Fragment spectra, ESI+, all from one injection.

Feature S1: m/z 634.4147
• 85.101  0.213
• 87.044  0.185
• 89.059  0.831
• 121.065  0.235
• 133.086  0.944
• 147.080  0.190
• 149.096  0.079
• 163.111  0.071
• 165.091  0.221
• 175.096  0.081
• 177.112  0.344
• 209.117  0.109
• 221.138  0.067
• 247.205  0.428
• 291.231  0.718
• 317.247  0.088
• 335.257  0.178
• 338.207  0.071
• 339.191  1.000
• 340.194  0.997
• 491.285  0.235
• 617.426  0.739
Low-mass fragments fit 165.091 C10H13O2+, 163.111 C11H15O+, 149.096 C10H13O+, 121.065 C8H9O+, 89.059 C4H9O2+, 87.044 C4H7O2+, 85.101 C6H13+. Often a marker: 89.059 (polyethylene glycol unit); isomers are possible. The spectrum may be mixed. RT 2.2 min. Energy setting: 35.

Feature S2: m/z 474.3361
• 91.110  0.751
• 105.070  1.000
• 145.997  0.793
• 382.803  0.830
Best ion formula, uncertain: C32H44NO2+. A better scan would help confirm this. RT 2.2 min. Energy setting: 35.

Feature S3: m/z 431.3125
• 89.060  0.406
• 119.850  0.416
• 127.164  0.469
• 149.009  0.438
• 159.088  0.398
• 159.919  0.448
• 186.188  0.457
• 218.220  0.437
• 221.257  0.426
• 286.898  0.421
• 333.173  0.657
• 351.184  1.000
Best ion formula, uncertain: C25H44NaO4+. Another ion of the same compound would help confirm this. Much of the strong signal is not assigned to this ion. RT 2.2 min. Energy setting: 35.

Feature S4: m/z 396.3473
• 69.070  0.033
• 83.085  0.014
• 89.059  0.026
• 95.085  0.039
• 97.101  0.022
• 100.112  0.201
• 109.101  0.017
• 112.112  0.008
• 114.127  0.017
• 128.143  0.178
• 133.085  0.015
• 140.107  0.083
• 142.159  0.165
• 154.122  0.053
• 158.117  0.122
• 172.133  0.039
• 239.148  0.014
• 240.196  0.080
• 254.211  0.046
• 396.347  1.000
Ion C24H46NO3+, likely [M+H]+ of C24H45NO3; structure open. A better scan would help confirm this. (p = 0.80). RT 2.3 min. Energy setting: 35.
Chance of each structure for C24H45NO3 [M+H]+: 4-[(hexadecanoylamino)methyl]cyclohexane-1-carboxylic acid, CCCCCCCCCCCCCCCC(=O)NCC1CCC(C(=O)O)CC1, p=0.19; not listed, p=0.81
Assigned peaks: m/z 69.070 C5H9+; m/z 83.085 C6H11+; m/z 95.085 C7H11+; m/z 97.101 C7H13+; m/z 100.112 C6H14N+; m/z 109.101 C8H13+; m/z 112.112 C7H14N+; m/z 114.127 C7H16N+; m/z 128.143 C8H18N+; m/z 140.107 C8H14NO+; m/z 142.159 C9H20N+; m/z 154.122 C9H16NO+; m/z 158.117 C8H16NO2+; m/z 172.133 C9H18NO2+; m/z 240.196 C14H26NO2+; m/z 254.211 C15H28NO2+; m/z 396.347 C24H46NO3+ (precursor)

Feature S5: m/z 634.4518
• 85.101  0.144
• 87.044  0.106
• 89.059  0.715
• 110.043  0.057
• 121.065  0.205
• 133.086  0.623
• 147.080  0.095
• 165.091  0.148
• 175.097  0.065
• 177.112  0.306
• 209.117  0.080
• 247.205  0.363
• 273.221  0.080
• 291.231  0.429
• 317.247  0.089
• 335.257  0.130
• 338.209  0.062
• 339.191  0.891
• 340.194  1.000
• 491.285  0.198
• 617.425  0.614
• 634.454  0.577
[M+NH4]+ of C33H60O10; best candidate, uncertain: Nonoxynol-9, CCCCCCCCCc1ccc(OCCOCCOCCOCCOCCOCCOCCOCCOCCO)cc1. Class: Phenol ethers. (p = 0.63). RT 2.3 min. Energy setting: 35.
Chance of each structure for C33H60O10 [M+NH4]+: Nonoxynol-9, CCCCCCCCCc1ccc(OCCOCCOCCOCCOCCOCCOCCOCCOCCO)cc1, p=0.63; CCCCCCC(C)(C)c1ccc(OCCOCCOCCOCCOCCOCCOCCOCCOCCO)cc1, p=0.07; CCC(C)CCC(CC)c1ccc(OCCOCCOCCOCCOCCOCCOCCOCCOCCO)cc1, p=0.06; CCC(C)CC(C)(CC)c1ccc(OCCOCCOCCOCCOCCOCCOCCOCCOCCO)cc1, p=0.04; not listed, p=0.20
Assigned peaks: m/z 85.101 C6H13+; m/z 87.044 C4H7O2+; m/z 89.059 C4H9O2+; m/z 121.065 C8H9O+; m/z 147.080 C10H11O+; m/z 165.091 C10H13O2+; m/z 175.097 C8H15O4+; m/z 209.117 C12H17O3+; m/z 247.205 C17H27O+; m/z 273.221 C19H29O+; m/z 291.231 C19H31O2+; m/z 317.247 C21H33O2+; m/z 335.257 C21H35O3+; m/z 491.285 C24H43O10+; m/z 617.425 C33H61O10+ (loss of NH3); m/z 634.454 C33H64NO10+ (precursor)

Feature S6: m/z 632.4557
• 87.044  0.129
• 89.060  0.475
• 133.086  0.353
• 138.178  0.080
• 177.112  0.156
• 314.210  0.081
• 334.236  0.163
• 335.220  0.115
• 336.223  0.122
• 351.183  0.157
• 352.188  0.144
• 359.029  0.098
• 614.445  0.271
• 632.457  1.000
Candidate ion formulas, none certain: C34H66NO7S+, score 0.26. Losses from the precursor: H2O to 614.445. Low-mass fragments fit 89.060 C4H9O2+, 87.044 C4H7O2+. Often a marker: 89.060 (polyethylene glycol unit); isomers are possible. RT 2.3 min. Energy setting: 35.

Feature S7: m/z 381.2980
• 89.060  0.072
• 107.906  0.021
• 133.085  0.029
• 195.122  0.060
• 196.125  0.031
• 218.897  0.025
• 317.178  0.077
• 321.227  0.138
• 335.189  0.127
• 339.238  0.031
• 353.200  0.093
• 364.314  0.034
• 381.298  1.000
Low-mass fragments fit 89.060 C4H9O2+. Often a marker: 89.060 (polyethylene glycol unit); isomers are possible. RT 2.3 min. Energy setting: 35.

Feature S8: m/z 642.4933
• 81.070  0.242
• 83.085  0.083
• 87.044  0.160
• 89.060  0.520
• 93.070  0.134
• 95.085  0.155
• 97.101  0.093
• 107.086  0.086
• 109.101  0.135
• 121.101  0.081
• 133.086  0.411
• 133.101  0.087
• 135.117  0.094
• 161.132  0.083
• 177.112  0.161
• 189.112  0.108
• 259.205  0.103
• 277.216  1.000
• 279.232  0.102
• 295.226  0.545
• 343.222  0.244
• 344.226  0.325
Ion C36H68NO8+, likely [M+NH4]+ of C36H64O8; structure open. A better scan would help confirm this. (p = 0.75) The spectrum may be mixed. RT 2.3 min. Energy setting: 35.
Assigned peaks: m/z 81.070 C6H9+; m/z 83.085 C6H11+; m/z 87.044 C4H7O2+; m/z 93.070 C7H9+; m/z 95.085 C7H11+; m/z 97.101 C7H13+; m/z 107.086 C8H11+; m/z 109.101 C8H13+; m/z 121.101 C9H13+; m/z 135.117 C10H15+; m/z 161.132 C12H17+; m/z 189.112 C9H17O4+; m/z 259.205 C18H27O+; m/z 277.216 C18H29O2+; m/z 279.232 C18H31O2+; m/z 295.226 C18H31O3+

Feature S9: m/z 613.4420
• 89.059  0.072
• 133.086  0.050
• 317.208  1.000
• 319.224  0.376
Best ion formula, uncertain: C36H62NaO6+. Another ion of the same compound would help confirm this. (p = 0.67). RT 2.3 min. Energy setting: 35.
Assigned peaks: m/z 317.208 C18H30NaO3+; m/z 319.224 C18H32NaO3+

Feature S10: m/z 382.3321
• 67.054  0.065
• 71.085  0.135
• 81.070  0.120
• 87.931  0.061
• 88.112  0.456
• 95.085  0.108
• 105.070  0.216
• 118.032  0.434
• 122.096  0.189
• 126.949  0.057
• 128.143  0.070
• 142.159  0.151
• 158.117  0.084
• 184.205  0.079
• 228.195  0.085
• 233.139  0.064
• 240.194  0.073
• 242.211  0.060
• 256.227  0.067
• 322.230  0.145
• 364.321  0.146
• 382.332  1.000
Losses from the precursor: H2O to 364.321. Low-mass fragments fit 158.117 C8H16NO2+, 142.159 C9H20N+, 128.143 C8H18N+, 122.096 C8H12N+, 105.070 C8H9+, 95.085 C7H11+, 88.112 C5H14N+, 81.070 C6H9+, 71.085 C5H11+, 67.054 C5H7+. RT 2.3 min. Energy setting: 35.

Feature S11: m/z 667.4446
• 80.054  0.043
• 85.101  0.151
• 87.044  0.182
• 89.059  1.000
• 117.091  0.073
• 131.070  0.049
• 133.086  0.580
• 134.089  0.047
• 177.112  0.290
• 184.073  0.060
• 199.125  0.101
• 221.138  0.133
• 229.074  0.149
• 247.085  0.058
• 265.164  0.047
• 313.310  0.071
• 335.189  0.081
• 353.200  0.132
Candidate ion formulas, none certain: C34H69O8P2+, score 0.34. Low-mass fragments fit 117.091 C6H13O2+, 89.059 C4H9O2+, 87.044 C4H7O2+, 85.101 C6H13+. Often a marker: 89.059 (polyethylene glycol unit); isomers are possible. RT 2.3 min. Energy setting: 35.

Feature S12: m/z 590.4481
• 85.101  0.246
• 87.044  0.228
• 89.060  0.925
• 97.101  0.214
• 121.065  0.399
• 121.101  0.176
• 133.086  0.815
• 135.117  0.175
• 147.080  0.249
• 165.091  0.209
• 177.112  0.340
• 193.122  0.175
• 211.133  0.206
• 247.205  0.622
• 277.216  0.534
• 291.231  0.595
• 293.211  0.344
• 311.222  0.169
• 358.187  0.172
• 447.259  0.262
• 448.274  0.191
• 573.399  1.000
Best ion formula, uncertain: C36H61O6+. The selected precursor is its M+1 isotope peak. (p = 0.88). RT 2.3 min. Energy setting: 35.

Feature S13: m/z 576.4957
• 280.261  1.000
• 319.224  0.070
Candidate ion formulas, none certain: C34H67NNaO4+, score 0.13. RT 2.3 min. Energy setting: 35.

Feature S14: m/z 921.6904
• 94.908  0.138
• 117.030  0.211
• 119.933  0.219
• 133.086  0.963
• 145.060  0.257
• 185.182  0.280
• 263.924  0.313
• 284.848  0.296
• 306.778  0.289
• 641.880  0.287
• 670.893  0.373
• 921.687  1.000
Low-mass fragments fit 145.060 C5H9N2O3+. RT 2.3 min. Energy setting: 35.

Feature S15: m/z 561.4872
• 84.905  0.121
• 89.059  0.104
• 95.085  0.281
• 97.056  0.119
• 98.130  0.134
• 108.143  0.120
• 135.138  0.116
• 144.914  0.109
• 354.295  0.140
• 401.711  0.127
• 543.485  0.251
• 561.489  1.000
Best ion formula, uncertain: C36H65O4+. The spectrum may be mixed. RT 2.3 min. Energy setting: 35.

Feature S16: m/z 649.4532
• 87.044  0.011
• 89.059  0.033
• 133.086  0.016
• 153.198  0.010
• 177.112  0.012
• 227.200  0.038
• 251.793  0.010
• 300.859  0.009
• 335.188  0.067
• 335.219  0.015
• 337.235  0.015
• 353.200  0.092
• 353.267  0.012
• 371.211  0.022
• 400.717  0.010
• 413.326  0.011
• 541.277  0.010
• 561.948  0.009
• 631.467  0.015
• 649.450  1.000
Low-mass fragments fit 89.059 C4H9O2+, 87.044 C4H7O2+. Often a marker: 89.059 (polyethylene glycol unit); isomers are possible. The spectrum may be mixed. RT 2.3 min. Energy setting: 35.

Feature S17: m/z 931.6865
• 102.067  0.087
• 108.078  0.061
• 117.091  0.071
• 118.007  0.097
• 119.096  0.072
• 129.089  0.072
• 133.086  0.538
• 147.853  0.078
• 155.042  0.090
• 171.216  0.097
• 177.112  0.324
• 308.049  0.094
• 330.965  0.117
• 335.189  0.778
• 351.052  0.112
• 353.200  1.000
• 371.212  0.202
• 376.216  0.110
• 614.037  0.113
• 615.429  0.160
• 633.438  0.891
Low-mass fragments fit 117.091 C6H13O2+. RT 2.4 min. Energy setting: 35.

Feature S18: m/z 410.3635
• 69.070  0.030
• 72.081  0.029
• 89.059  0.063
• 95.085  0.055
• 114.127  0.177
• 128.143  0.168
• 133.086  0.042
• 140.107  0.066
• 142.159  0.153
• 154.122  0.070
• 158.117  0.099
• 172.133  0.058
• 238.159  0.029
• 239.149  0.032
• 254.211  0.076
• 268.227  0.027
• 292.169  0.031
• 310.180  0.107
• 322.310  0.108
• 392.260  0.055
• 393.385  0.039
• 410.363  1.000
Low-mass fragments fit 172.133 C9H18NO2+, 158.117 C8H16NO2+, 154.122 C9H16NO+, 142.159 C9H20N+, 140.107 C8H14NO+, 128.143 C8H18N+, 114.127 C7H16N+, 95.085 C7H11+, 89.059 C4H9O2+, 72.081 C4H10N+, 69.070 C5H9+. Often a marker: 89.059 (polyethylene glycol unit); isomers are possible. RT 2.4 min. Energy setting: 35.

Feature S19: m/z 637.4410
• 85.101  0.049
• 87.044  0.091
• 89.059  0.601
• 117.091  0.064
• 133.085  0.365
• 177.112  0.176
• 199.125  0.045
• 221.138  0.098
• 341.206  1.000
Low-mass fragments fit 117.091 C6H13O2+, 89.059 C4H9O2+, 87.044 C4H7O2+. Often a marker: 89.059 (polyethylene glycol unit); isomers are possible. The spectrum may be mixed. RT 2.4 min. Energy setting: 35.

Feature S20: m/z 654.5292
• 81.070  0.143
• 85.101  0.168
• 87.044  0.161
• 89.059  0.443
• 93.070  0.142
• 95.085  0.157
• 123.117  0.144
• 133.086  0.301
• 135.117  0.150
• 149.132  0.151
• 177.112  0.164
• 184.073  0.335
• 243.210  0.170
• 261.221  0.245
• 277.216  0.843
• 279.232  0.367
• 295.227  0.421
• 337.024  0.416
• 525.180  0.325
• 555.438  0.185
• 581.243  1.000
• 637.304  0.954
Low-mass fragments fit 149.132 C11H17+, 135.117 C10H15+, 123.117 C9H15+, 95.085 C7H11+, 93.070 C7H9+, 89.059 C4H9O2+, 87.044 C4H7O2+, 85.101 C6H13+, 81.070 C6H9+. Often a marker: 89.059 (polyethylene glycol unit); isomers are possible. RT 2.4 min. Energy setting: 35.

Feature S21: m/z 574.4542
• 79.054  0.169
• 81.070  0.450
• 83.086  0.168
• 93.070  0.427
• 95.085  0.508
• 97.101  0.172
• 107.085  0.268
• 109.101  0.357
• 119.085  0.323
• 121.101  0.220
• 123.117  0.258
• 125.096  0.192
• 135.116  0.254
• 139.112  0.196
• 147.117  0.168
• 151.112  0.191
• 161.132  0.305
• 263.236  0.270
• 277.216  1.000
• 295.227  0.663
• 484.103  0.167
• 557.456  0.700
Low-mass fragments fit 161.132 C12H17+, 151.112 C10H15O+, 147.117 C11H15+, 139.112 C9H15O+, 135.116 C10H15+, 125.096 C8H13O+, 123.117 C9H15+, 121.101 C9H13+, 119.085 C9H11+, 109.101 C8H13+, 107.085 C8H11+, 97.101 C7H13+, 95.085 C7H11+, 93.070 C7H9+, 83.086 C6H11+, 81.070 C6H9+, 79.054 C6H7+. RT 2.4 min. Energy setting: 35.

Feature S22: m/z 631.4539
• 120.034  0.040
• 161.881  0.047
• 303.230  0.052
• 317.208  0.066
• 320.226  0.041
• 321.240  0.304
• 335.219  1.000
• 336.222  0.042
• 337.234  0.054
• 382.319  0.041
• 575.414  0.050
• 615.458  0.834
Ion C36H64NaO7+, likely [M+Na]+ of C36H64O7; structure open. A better scan would help confirm this. (p = 0.83). RT 2.4 min. Energy setting: 35.
Assigned peaks: m/z 303.230 C20H31O2+; m/z 317.208 C18H30NaO3+; m/z 321.240 C18H34NaO3+; m/z 335.219 C18H32NaO4+; m/z 337.234 C18H34NaO4+

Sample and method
MS platform: Obitrap ID-X Tribrid
Study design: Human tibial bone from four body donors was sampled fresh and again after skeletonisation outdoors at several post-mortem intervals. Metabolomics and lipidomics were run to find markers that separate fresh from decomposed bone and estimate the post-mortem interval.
Run type: pooled QC
Method: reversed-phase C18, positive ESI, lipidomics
Run details: material: Bone
Data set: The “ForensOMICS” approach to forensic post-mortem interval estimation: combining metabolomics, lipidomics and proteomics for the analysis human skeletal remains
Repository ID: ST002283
